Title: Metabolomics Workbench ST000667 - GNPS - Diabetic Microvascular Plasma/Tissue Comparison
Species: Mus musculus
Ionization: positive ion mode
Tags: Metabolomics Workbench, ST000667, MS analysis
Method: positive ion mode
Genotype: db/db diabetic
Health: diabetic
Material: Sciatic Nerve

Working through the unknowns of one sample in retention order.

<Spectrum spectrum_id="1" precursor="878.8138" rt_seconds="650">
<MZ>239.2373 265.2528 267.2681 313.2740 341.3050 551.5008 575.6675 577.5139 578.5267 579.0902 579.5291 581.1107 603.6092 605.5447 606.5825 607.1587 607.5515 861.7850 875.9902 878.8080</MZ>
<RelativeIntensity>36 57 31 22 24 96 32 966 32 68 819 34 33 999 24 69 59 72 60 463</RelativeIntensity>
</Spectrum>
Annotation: The ion is C55H108NO6+. A better scan would help confirm this.

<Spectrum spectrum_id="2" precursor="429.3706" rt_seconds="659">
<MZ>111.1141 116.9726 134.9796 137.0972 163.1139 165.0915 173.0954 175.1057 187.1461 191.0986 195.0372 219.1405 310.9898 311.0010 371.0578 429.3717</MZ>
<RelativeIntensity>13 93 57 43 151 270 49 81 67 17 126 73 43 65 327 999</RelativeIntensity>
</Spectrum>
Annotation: The ion is C29H49O2+. May be an in-source fragment.

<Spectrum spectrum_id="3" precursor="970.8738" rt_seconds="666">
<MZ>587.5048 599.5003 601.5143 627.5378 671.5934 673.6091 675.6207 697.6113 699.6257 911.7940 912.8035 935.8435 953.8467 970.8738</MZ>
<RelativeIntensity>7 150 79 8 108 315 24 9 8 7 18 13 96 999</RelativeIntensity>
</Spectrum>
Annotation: The ion is C62H116NO6+.

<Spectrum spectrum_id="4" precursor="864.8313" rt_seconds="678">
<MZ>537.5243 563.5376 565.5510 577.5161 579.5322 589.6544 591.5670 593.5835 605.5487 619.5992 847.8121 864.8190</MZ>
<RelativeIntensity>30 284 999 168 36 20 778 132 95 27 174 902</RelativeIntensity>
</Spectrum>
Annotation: The ion is C55H110NO5+. A better scan would help confirm this.

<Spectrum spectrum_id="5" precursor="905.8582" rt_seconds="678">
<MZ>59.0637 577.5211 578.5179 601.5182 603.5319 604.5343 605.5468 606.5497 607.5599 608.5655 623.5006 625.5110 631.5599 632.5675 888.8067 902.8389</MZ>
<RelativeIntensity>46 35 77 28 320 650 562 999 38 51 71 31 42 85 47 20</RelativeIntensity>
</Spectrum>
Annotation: Tentative composition C57H113N2O5+. Another ion of the same compound would help confirm this.

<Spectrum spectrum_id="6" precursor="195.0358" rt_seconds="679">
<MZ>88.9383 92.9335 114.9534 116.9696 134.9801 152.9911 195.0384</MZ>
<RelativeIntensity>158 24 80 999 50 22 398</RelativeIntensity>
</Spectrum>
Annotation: Likely inorganic or metal-containing ion.

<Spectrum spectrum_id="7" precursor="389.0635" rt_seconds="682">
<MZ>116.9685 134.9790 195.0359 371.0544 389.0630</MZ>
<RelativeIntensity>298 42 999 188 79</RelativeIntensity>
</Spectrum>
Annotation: Possibly a dimer of the ion at 195.0359. Neutral losses: H2O to 371.0544.

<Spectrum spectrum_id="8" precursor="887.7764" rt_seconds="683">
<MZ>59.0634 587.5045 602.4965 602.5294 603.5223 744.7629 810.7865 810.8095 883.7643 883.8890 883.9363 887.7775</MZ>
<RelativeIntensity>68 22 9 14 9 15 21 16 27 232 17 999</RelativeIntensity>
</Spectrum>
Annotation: Tentative composition C55H103N2O6+. Another ion of the same compound would help confirm this.

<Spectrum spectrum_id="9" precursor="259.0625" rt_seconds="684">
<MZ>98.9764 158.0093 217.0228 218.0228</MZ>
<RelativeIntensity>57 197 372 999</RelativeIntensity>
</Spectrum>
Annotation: Likely metal adduct ion.

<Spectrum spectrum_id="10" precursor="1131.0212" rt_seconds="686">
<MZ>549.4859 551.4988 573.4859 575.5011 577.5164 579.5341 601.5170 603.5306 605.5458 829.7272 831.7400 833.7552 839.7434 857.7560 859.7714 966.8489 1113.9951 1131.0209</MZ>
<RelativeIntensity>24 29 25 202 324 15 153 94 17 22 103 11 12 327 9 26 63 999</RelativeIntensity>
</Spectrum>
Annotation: Likely formula C71H132O8 ([M+NH4]+, ion C71H136NO8+).

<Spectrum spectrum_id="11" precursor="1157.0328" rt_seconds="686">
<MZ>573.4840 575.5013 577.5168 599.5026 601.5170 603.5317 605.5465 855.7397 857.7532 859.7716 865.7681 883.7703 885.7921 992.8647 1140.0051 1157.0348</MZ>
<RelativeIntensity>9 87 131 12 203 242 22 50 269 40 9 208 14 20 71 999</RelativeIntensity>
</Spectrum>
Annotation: The ion is C73H138NO8+.

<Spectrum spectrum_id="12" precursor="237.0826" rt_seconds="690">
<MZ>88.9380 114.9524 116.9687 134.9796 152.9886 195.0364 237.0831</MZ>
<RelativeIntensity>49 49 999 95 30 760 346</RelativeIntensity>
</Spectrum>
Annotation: Probably not a sample metabolite as such: calcium adduct ion, CaC8H21O3S+.

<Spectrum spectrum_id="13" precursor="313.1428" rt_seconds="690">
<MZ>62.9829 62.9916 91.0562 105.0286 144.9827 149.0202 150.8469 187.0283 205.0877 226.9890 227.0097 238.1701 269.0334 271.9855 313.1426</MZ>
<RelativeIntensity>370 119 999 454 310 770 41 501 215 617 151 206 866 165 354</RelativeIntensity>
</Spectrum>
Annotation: Tentative composition C19H21O4+. A better scan would help confirm this. Much of the strong signal is not assigned to this ion.

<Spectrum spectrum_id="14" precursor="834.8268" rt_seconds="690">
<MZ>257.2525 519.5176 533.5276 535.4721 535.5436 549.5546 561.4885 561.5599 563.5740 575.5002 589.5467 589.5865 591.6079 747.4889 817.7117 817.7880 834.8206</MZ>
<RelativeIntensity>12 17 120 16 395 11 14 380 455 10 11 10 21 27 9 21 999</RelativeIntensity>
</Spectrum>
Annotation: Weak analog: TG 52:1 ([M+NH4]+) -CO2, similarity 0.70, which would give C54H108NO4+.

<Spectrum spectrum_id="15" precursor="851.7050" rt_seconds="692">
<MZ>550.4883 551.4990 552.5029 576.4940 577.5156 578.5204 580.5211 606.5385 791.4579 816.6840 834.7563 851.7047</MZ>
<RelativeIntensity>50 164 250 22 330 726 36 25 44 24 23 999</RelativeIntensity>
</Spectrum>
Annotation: The ion is C53H96NaO6+. Another ion of the same compound would help confirm this.

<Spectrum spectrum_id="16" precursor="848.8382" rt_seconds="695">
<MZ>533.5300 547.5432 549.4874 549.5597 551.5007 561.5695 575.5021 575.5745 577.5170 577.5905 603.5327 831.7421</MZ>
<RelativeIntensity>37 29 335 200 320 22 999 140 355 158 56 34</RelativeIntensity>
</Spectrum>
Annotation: Tentative composition C55H110NO4+. Another ion of the same compound would help confirm this.
